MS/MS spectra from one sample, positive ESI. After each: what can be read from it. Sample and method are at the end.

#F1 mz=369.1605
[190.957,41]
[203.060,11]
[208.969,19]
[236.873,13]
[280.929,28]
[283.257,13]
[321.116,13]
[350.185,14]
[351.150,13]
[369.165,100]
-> Mass differences fit H2O to 351.150. No confident formula. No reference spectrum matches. Eluted at 6.2 min.

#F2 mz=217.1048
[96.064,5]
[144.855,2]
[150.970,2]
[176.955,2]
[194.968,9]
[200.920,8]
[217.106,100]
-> Likely inorganic or metal-containing ion. This scan alone may not settle the call. Eluted at 8.5 min.

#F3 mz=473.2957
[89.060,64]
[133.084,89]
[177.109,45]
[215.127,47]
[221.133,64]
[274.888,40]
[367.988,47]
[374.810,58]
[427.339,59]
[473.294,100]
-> Ion C21H45O11+, likely [M+H]+ of C21H44O11; structure open. Much of the strong signal is not assigned to this ion. Eluted at 3.0 min.

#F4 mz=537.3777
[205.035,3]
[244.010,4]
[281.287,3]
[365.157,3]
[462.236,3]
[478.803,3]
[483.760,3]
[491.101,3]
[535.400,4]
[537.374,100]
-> Best ion formula, uncertain: C29H54NaO7+. This ion alone may not settle the call. Eluted at 8.2 min.

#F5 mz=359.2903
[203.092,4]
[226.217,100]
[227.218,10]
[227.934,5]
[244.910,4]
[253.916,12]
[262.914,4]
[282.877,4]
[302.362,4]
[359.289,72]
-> Best ion formula, uncertain: C19H39N2O4+. Eluted at 4.8 min.
Annotated peaks: m/z 359.289 C19H39N2O4+ precursor; m/z 226.217 C14H28NO+
Ranked candidates for C19H38N2O4 [M+H]+: CCCCCCCCCCCC(=O)NCCN(CCO)CCC(=O)O 40%; not listed 60%

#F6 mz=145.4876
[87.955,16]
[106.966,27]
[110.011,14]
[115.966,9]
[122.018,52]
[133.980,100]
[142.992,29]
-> Likely inorganic or metal-containing ion. This scan alone may not settle the call. Eluted at 4.1 min.

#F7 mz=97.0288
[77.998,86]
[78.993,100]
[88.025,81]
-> Best ion formula, uncertain: C5H5O2+. This scan alone may not settle the call. Eluted at 10.0 min.

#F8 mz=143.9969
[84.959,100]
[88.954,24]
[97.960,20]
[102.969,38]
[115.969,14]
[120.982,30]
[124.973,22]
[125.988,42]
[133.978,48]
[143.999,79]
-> Likely inorganic or metal-containing ion. Eluted at 2.2 min.

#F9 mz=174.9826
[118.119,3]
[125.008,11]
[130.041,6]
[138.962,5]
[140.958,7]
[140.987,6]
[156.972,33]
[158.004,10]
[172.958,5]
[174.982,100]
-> Likely inorganic or metal-containing ion. This scan alone may not settle the call. Eluted at 2.2 min.

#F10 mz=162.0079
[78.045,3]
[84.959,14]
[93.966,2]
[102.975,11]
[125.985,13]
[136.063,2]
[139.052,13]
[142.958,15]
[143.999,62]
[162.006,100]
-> Likely inorganic or metal-containing ion. This scan alone may not settle the call. Eluted at 2.3 min.

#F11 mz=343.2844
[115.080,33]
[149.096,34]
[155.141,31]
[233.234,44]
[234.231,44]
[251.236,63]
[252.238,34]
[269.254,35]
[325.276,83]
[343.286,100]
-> Best ion formula, uncertain: C20H39O4+. Much of the strong signal is not assigned to this ion. Eluted at 7.0 min.

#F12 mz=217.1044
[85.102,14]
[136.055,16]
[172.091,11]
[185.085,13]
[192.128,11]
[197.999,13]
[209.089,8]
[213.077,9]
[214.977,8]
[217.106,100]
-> No confident formula. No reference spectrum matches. Eluted at 6.0 min.

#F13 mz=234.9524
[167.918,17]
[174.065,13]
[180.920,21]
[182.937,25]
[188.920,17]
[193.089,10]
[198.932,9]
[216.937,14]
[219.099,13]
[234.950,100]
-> Mass differences fit 2 H2O to 198.932, 3 H2O to 180.920. No confident formula. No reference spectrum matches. Eluted at 3.0 min.

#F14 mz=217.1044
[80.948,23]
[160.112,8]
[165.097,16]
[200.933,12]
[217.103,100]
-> Likely inorganic or metal-containing ion. This scan alone may not settle the call. Eluted at 9.1 min.

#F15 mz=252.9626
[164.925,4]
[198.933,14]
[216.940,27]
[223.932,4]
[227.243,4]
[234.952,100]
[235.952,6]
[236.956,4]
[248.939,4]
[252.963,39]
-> Likely inorganic or metal-containing ion. Eluted at 4.1 min.

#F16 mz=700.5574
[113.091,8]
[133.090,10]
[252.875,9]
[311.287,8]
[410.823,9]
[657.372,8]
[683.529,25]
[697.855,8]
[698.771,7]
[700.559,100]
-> Best ion formula, uncertain: C36H78NO11+. This scan alone may not settle the call. Eluted at 7.9 min.

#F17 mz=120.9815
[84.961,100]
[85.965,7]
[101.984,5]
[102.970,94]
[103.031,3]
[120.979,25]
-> Mass differences fit H2O to 102.970, 2 H2O to 84.961. No confident formula. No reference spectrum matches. Eluted at 2.9 min.

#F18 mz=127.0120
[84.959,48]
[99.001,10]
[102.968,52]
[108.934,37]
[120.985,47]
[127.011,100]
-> Likely inorganic or metal-containing ion. This scan alone may not settle the call. Eluted at 4.2 min.

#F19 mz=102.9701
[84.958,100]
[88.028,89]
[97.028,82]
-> Likely inorganic or metal-containing ion. This scan alone may not settle the call. Eluted at 6.2 min.

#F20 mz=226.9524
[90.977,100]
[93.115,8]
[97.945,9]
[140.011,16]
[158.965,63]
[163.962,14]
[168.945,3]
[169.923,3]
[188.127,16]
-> Likely inorganic or metal-containing ion. Eluted at 9.1 min.

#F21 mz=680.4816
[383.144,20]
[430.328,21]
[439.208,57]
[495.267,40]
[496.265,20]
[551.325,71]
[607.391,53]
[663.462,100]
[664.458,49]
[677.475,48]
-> Best ion formula, uncertain: C42H67NO4P+. This ion alone may not settle the call. Eluted at 8.9 min.
Annotated peaks: m/z 663.462 C42H64O4P+ (NH3 lost); m/z 607.391 C38H56O4P+ (C4H11N lost); m/z 551.325 C34H48O4P+; m/z 496.265 C29H39NO4P+; m/z 495.267 C30H40O4P+; m/z 439.208 C26H32O4P+; m/z 383.144 C22H24O4P+

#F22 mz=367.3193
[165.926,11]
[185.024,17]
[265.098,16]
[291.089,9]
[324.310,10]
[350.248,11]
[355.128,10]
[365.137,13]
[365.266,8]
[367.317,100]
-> Best ion formula, uncertain: C21H44NaO3+. This ion alone may not settle the call. Eluted at 8.2 min.

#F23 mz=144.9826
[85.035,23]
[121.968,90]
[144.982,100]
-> Composition C5H2N2NaS+; not identified further. This scan alone may not settle the call. Eluted at 9.2 min.

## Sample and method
Species: Homo sapiens
Acquired on: maXis
This injection: material: facial skin swab; method: C18 reverse phase, ESI positive, maXis; extract: ethanol-water 1:1; clinical group: healthy
Project: Shiseido skin samples
Tags: skin, beauty products
Accession: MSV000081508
